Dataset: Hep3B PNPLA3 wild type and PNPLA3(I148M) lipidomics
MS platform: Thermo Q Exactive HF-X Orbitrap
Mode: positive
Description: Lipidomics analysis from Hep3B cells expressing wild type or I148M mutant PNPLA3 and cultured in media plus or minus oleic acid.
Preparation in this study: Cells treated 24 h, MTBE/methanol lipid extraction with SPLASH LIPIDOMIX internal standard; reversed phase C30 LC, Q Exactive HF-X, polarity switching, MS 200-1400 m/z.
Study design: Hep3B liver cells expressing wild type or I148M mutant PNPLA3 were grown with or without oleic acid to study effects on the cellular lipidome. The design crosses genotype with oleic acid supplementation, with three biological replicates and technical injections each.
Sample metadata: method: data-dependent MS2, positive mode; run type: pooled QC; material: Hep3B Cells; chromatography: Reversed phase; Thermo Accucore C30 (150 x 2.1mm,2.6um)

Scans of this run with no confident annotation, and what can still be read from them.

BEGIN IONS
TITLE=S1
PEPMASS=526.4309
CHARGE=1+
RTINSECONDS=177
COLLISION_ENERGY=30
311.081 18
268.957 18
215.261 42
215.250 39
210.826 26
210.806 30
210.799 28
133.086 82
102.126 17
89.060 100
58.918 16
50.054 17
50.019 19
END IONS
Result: No formula scored well. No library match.

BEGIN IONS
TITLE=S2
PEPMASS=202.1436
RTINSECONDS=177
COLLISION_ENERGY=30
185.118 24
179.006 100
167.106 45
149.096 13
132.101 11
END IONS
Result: Best ion formula, uncertain: C10H20NO3+. This spectrum alone may not be enough to confirm it. The spectrum may be mixed.

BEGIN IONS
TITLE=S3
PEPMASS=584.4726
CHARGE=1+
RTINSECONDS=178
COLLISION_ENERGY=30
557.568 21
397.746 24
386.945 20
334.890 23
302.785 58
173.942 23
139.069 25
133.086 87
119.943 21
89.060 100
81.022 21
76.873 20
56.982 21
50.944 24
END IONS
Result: Best ion formula, uncertain: C30H66NO9+. Much of the strong signal is not assigned to this ion.

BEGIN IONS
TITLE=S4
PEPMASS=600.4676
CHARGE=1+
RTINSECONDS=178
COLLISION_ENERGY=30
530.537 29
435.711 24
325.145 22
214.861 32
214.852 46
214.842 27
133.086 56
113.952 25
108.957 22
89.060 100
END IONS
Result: Tentatively Polidocanol, CCCCCCCCCCCCOCCOCCOCCOCCOCCOCCOCCOCCOCCO or a related isomer (C30H62O10, [M+NH4]+). Much of the strong signal is not assigned to this ion.

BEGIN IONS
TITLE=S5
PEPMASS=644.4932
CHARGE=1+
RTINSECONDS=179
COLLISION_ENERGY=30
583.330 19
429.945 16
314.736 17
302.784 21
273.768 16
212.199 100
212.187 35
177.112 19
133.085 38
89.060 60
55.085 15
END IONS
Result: C32H70NO11+; most likely C32H66O11 as [M+NH4]+. No structure assigned.

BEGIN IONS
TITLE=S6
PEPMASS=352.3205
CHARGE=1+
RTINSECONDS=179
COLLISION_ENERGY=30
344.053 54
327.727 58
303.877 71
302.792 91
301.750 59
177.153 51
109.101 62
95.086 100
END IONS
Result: Ion formula C22H42NO2+; adduct and structure open. Much of the strong signal is not assigned to this ion.

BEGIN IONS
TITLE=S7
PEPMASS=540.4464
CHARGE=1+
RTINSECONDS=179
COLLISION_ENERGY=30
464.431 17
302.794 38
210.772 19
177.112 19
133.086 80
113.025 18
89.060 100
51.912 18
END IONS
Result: Tentatively CCCCCCCCCCCCCCOCCOCCOCCOCCOCCOCCOCCO or a related isomer (C28H58O8, [M+NH4]+). Likely class: Organooxygen compounds.
Possible structures for C28H58O8 [M+NH4]+ (probability): 0.34 CCCCCCCCCCCCCCOCCOCCOCCOCCOCCOCCOCCO; 0.66 none of these

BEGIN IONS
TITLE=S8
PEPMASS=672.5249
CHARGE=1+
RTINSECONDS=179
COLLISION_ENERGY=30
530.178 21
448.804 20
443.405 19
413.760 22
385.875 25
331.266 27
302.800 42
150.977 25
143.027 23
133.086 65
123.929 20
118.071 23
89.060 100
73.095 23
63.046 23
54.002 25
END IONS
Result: No formula scored well. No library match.

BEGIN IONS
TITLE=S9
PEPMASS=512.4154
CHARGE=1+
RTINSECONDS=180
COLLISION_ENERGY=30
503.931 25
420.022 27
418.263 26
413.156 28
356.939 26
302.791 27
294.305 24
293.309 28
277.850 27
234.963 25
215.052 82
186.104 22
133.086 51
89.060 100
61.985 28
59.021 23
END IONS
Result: No formula scored well. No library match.

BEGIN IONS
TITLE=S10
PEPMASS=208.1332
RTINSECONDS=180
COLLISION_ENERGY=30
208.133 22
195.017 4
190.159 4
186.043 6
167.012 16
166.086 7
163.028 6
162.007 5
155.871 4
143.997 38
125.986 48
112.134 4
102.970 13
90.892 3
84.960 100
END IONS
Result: Best ion formula, uncertain: C12H18NO2+. This spectrum alone may not be enough to confirm it. Much of the strong signal is not assigned to this ion. The spectrum may be mixed.

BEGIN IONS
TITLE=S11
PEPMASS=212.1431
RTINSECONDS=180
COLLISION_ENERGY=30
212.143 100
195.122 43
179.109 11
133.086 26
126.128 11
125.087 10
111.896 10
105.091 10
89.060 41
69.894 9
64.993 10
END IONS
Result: No formula scored well. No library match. The spectrum may be mixed.

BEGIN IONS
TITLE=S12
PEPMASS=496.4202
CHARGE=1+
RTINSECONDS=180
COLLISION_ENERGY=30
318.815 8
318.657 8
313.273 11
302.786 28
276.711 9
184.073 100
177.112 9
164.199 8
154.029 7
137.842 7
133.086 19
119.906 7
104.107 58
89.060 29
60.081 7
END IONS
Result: No formula scored well. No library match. The spectrum may be mixed.

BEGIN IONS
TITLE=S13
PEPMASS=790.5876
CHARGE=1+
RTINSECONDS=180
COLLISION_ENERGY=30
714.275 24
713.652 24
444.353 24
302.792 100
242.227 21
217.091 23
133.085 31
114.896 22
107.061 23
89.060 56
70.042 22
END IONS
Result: No formula scored well. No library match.

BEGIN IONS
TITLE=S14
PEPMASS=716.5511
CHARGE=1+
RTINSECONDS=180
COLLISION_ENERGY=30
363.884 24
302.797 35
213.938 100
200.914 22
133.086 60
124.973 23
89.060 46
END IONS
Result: No formula scored well. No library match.

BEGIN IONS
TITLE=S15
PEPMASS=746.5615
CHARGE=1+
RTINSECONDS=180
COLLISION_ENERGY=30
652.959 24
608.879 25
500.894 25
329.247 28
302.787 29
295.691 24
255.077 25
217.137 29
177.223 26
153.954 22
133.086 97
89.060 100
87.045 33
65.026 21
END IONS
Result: No formula scored well. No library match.

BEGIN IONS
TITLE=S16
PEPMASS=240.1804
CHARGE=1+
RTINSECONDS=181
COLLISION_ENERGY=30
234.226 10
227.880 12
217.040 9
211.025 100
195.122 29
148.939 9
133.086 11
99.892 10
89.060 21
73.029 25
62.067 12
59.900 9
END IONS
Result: Best ion formula, uncertain: C10H26NO5+. This spectrum alone may not be enough to confirm it. Much of the strong signal is not assigned to this ion. The spectrum may be mixed.
